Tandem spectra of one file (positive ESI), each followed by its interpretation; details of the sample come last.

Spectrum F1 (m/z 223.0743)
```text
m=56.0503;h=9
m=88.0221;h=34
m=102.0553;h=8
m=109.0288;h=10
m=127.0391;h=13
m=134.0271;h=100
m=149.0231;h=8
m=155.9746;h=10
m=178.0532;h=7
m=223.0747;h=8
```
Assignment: Tentatively Cystathionine, NC(CCSCC(N)C(=O)O)C(=O)O (C7H14N2O4S, [M+H]+). RT = 0.3 min.
Chance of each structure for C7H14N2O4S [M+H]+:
- 0.58 Cystathionine, NC(CCSCC(N)C(=O)O)C(=O)O
- 0.42 none of these

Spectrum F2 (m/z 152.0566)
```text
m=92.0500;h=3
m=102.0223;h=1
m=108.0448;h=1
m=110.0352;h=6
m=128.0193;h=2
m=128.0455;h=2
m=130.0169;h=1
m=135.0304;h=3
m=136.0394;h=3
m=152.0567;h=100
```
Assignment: Composition C5H6N5O+; not identified further. RT = 0.4 min

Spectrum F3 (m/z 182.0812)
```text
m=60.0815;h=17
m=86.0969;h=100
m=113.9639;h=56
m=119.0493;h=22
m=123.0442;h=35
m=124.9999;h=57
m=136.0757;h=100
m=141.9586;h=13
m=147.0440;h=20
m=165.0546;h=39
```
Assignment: [M+H]+ of C9H11NO3, probably Tyrosine, NC(Cc1ccc(O)cc1)C(=O)O. RT = 0.4 min

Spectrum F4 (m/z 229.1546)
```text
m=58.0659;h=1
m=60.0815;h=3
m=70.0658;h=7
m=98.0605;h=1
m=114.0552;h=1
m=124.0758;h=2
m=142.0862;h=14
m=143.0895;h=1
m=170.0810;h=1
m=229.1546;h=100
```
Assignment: [M]+ of C11H21N2O3, probably Tmap, CC(C(=O)N1CCCC1C(=O)[O-])[N+](C)(C)C. RT = 0.4 min.
Chance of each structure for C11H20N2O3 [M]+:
- 0.70 Tmap, CC(C(=O)N1CCCC1C(=O)[O-])[N+](C)(C)C
- 0.30 none of these

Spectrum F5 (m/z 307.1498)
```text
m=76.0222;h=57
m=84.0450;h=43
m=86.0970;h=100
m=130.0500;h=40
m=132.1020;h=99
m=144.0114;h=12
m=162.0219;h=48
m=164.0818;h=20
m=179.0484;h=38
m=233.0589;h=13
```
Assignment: Ion formula probably C12H23N2O7+. Another ion of the same compound would help confirm this. RT = 0.4 min

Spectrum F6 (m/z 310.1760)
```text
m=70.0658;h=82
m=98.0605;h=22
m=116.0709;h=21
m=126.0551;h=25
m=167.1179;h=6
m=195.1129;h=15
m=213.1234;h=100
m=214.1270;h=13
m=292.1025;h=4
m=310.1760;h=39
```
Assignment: Likely Pro-Pro-Pro, O=C(O)C1CCCN1C(=O)C1CCCN1C(=O)C1CCCN1 or a close isomer (C15H23N3O4, [M+H]+). RT = 0.4 min.
Chance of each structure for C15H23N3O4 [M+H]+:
- 0.78 Pro-Pro-Pro, O=C(O)C1CCCN1C(=O)C1CCCN1C(=O)C1CCCN1
- 0.22 none of these

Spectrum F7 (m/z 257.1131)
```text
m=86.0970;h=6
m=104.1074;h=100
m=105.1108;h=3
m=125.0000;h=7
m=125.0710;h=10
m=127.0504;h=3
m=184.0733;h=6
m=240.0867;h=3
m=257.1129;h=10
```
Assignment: Tentatively 1-(beta-Ribofuranosyl)-1,4-dihydronicotinamide, NC(=O)C1=CN(C2OC(CO)C(O)C2O)C=CC1 (C11H16N2O5, [M+H]+). RT = 0.4 min.
Chance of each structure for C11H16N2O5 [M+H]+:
- 0.62 1-(beta-Ribofuranosyl)-1,4-dihydronicotinamide, NC(=O)C1=CN(C2OC(CO)C(O)C2O)C=CC1
- 0.38 none of these

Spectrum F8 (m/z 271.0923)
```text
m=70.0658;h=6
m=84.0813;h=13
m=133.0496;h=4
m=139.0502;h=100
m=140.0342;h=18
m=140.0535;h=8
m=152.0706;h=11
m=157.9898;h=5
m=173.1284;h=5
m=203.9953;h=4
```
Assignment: Likely formula C11H14N2O6 ([M+H]+, ion C11H15N2O6+). RT = 0.4 min.
Chance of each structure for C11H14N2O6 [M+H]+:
- 0.13 1 Beta-ribofuranosylpyridin-4-one 3-carboxamide, NC(=O)c1cn(C2OC(CO)C(O)C2O)ccc1=O
- 0.87 none of these

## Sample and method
Species: Homo sapiens
Mass spectrometer: Q Exactive
Study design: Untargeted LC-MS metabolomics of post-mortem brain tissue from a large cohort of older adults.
Material: brain tissue
Dataset: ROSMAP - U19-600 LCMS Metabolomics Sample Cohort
Tags: brain
Accession: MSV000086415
